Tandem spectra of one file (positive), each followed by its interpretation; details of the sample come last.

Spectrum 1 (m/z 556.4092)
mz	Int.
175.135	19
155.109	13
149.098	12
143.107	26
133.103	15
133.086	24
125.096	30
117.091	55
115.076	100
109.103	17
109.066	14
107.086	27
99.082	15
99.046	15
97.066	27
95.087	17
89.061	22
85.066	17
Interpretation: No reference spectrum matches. Formula: undetermined. By mass alone: 143.107 C8H15O2+, 125.096 C8H13O+, 117.091 C6H13O2+, 115.076 C6H11O2+, 107.086 C8H11+. tR 4.4 min.

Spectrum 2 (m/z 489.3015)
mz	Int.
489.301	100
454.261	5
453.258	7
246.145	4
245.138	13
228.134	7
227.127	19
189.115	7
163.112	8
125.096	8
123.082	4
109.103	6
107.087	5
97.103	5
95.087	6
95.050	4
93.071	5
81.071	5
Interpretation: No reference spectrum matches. Formula: undetermined. By mass alone: 163.112 C11H15O+, 125.096 C8H13O+. tR 4.4 min.

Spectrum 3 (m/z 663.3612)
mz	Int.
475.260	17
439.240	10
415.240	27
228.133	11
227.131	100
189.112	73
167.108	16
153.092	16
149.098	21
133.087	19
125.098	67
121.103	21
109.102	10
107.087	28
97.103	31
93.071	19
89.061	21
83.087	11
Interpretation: Ion formula probably C32H55O14+. A better scan would help confirm this. tR 4.5 min.

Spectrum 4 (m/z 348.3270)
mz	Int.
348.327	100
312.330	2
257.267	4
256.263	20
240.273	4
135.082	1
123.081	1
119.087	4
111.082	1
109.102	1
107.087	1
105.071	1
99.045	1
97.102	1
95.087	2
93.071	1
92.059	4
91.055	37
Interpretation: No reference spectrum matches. Tentative formulas, best first: C23H42NO+ (score 0.62, explains 37%). Top candidate: [M+H]+ of C23H41NO. Assuming C23H42NO+: assigned ions: 256.263 C16H34NO+, 91.055 C7H7+. tR 4.6 min.

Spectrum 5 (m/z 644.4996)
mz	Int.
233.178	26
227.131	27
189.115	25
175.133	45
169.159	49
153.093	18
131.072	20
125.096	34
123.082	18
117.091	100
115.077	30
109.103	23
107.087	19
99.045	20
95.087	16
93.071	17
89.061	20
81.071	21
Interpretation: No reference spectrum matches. Formula: undetermined. By mass alone: 125.096 C8H13O+, 117.091 C6H13O2+. tR 4.6 min.

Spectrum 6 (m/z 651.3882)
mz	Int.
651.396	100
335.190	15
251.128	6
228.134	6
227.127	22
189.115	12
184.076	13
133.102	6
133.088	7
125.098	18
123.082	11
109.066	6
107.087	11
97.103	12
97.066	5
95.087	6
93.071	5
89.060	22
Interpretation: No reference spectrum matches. Formula: undetermined. By mass alone: 89.060 C4H9O2+. Possible markers: 89.060 (polyethylene glycol unit). tR 4.6 min.

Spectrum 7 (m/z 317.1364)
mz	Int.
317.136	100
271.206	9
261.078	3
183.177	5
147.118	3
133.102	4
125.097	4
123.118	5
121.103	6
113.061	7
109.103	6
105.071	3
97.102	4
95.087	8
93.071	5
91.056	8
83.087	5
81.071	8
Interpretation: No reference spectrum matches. Formula: undetermined. By mass alone: 147.118 C11H15+, 125.097 C8H13O+. tR 4.6 min.

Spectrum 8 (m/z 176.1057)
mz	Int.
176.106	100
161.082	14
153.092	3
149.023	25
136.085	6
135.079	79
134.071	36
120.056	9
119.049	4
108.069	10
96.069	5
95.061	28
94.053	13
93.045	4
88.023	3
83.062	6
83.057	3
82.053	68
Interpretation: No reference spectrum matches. Formula: undetermined. By mass alone: 134.071 C7H8N3+, 120.056 C6H6N3+. tR 4.6 min.

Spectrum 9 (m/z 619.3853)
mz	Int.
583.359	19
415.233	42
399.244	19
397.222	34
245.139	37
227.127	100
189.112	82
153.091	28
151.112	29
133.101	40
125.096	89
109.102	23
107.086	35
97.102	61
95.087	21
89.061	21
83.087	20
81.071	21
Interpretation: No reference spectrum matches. Formula: undetermined. By mass alone: 125.096 C8H13O+, 107.086 C8H11+, 97.102 C7H13+. tR 4.7 min.

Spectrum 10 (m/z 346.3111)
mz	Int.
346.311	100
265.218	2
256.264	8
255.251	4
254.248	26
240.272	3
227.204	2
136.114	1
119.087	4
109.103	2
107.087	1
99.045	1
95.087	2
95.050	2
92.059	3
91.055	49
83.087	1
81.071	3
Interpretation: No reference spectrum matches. Tentative formulas, best first: C23H40NO+ (score 0.64, explains 39%). Top candidate: [M+H]+ of C23H39NO. Assuming C23H40NO+: assigned ions: 256.264 C16H34NO+, 254.248 C16H32NO+, 91.055 C7H7+. tR 4.7 min.

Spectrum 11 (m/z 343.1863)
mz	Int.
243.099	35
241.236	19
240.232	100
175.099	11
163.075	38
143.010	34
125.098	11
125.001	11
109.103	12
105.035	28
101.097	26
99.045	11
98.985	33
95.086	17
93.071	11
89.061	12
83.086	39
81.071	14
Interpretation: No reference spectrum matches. Formula: undetermined. By mass alone: 101.097 C6H13O+, 95.086 C7H11+, 83.086 C6H11+. tR 4.7 min.

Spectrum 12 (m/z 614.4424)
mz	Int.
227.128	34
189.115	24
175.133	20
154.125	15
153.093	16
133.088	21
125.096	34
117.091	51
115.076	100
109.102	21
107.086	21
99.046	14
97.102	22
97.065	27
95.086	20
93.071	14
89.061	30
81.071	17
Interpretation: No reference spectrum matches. Formula: undetermined. By mass alone: 117.091 C6H13O2+, 115.076 C6H11O2+, 109.102 C8H13+, 107.086 C8H11+, 97.102 C7H13+, 97.065 C6H9O+, 95.086 C7H11+. tR 4.7 min.

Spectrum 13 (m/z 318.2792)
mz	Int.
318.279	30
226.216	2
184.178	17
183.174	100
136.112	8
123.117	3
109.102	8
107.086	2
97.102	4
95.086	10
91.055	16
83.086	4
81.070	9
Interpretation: Likely formula C21H36NO ([M]+, ion C21H36NO+). tR 4.7 min.
Peak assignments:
  318.279 C21H36NO+ precursor
  183.174 C12H23O+
  136.112 C9H14N+
  109.102 C8H13+
  97.102 C7H13+
  95.086 C7H11+
  91.055 C7H7+
  81.070 C6H9+
Chance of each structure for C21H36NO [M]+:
  CCCCCCCCC(=O)CCC[N+](C)(C)Cc1ccccc1 (in silico): 13%
  none of these: 87%

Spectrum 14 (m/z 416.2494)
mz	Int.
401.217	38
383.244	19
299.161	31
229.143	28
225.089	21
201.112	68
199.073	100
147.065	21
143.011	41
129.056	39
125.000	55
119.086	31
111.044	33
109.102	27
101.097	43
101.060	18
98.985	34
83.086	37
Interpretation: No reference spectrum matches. Formula: undetermined. By mass alone: 119.086 C9H11+, 111.044 C6H7O2+, 109.102 C8H13+, 101.097 C6H13O+, 101.060 C5H9O2+, 83.086 C6H11+. tR 4.7 min.

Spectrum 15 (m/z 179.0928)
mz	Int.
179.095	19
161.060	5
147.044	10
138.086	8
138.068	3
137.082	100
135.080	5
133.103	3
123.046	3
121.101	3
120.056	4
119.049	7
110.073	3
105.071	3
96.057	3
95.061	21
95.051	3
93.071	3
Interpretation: Ion formula probably C8H11N4O+. This spectrum alone may not be enough to confirm it. tR 4.8 min.
Peak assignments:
  179.095 C8H11N4O+ precursor
  137.082 C6H9N4+ (C2H2O lost)
  120.056 C6H6N3+ (C2H5NO lost)
  95.061 C5H7N2+ (C3H4N2O lost)

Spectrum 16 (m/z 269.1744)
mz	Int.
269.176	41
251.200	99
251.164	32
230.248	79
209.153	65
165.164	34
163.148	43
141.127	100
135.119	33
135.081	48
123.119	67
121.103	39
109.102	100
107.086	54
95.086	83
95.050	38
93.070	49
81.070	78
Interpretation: The ion is C15H25O4+. tR 4.8 min.

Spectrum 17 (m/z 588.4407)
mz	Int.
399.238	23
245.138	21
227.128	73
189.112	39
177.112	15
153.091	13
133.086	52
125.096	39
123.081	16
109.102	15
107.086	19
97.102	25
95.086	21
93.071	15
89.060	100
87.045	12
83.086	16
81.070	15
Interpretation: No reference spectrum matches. Formula: undetermined. By mass alone: 125.096 C8H13O+, 123.081 C8H11O+, 109.102 C8H13+, 107.086 C8H11+, 97.102 C7H13+, 95.086 C7H11+, 89.060 C4H9O2+, 87.045 C4H7O2+, 83.086 C6H11+, 81.070 C6H9+. Possible markers: 89.060 (polyethylene glycol unit). tR 4.9 min.

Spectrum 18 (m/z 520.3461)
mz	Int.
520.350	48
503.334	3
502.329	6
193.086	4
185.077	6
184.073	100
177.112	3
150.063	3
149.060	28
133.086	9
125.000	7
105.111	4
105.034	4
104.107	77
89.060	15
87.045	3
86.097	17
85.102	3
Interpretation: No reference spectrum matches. Formula: undetermined. By mass alone: 104.107 C5H14NO+, 89.060 C4H9O2+, 86.097 C5H12N+. Possible markers: 104.107 (choline), 89.060 (polyethylene glycol unit). tR 5.1 min.

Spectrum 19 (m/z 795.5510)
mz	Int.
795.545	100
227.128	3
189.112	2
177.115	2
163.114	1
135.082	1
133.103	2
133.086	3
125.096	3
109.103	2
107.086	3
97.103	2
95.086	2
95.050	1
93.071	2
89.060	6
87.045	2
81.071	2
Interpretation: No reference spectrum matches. Formula: undetermined. By mass alone: 125.096 C8H13O+, 107.086 C8H11+, 95.086 C7H11+, 89.060 C4H9O2+. Possible markers: 89.060 (polyethylene glycol unit). tR 5.1 min.

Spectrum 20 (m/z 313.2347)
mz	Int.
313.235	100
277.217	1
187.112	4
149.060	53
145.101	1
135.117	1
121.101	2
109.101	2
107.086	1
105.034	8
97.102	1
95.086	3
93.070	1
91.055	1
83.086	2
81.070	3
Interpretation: The ion is C16H34NaO4+. Another ion of the same compound would help confirm this. tR 5.2 min.

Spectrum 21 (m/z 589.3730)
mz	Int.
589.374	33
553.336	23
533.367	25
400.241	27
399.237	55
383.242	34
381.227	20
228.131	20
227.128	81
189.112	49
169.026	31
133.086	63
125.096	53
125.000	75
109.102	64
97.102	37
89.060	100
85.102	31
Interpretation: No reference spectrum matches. Formula: undetermined. By mass alone: 125.096 C8H13O+, 109.102 C8H13+, 97.102 C7H13+, 89.060 C4H9O2+, 85.102 C6H13+. Possible markers: 89.060 (polyethylene glycol unit). tR 5.2 min.

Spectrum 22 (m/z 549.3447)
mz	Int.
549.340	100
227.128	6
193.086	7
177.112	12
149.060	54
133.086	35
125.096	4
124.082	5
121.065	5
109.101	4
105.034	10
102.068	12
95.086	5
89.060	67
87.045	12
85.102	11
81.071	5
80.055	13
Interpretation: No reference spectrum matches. Tentative formulas, best first: C31H49O8+ (score 0.19, explains 91%). By mass alone: 125.096 C8H13O+, 121.065 C8H9O+, 109.101 C8H13+, 95.086 C7H11+, 89.060 C4H9O2+, 87.045 C4H7O2+, 85.102 C6H13+, 81.071 C6H9+. Possible markers: 89.060 (polyethylene glycol unit). tR 5.2 min.

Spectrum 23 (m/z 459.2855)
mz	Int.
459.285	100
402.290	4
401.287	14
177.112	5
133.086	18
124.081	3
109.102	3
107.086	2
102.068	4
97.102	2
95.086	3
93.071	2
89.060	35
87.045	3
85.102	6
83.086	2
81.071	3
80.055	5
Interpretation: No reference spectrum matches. Formula: undetermined. By mass alone: 109.102 C8H13+, 107.086 C8H11+, 97.102 C7H13+, 95.086 C7H11+, 93.071 C7H9+, 89.060 C4H9O2+, 87.045 C4H7O2+, 85.102 C6H13+, 83.086 C6H11+, 81.071 C6H9+. Possible markers: 89.060 (polyethylene glycol unit). tR 5.3 min.

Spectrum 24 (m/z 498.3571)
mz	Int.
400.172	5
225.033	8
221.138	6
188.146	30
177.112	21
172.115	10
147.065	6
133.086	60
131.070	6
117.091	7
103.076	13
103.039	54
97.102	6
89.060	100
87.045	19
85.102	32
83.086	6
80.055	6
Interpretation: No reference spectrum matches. Formula: undetermined. By mass alone: 131.070 C6H11O3+, 117.091 C6H13O2+, 103.076 C5H11O2+, 103.039 C4H7O3+, 97.102 C7H13+, 89.060 C4H9O2+, 87.045 C4H7O2+, 85.102 C6H13+, 83.086 C6H11+. Possible markers: 89.060 (polyethylene glycol unit). tR 5.3 min.

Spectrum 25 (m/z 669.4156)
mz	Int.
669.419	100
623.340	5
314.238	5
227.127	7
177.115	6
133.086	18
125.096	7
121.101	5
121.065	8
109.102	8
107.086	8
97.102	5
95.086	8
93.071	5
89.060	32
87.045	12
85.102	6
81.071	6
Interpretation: Ion formula probably C34H62NaO11+. Another ion of the same compound would help confirm this. tR 5.3 min.
Peak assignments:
  669.419 C34H62NaO11+ precursor
  227.127 C12H19O4+
  125.096 C8H13O+
  121.101 C9H13+
  121.065 C8H9O+
  109.102 C8H13+
  107.086 C8H11+
  97.102 C7H13+
  95.086 C7H11+
  89.060 C4H9O2+
  87.045 C4H7O2+
  85.102 C6H13+
  81.071 C6H9+

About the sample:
Species: Homo sapiens
Acquired on: Q Exactive
Study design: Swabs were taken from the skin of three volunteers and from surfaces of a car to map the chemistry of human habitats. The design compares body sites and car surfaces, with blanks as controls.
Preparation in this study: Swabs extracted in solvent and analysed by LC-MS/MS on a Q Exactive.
Area: right
Material: skin swab
Title: MS Group 3 through 3
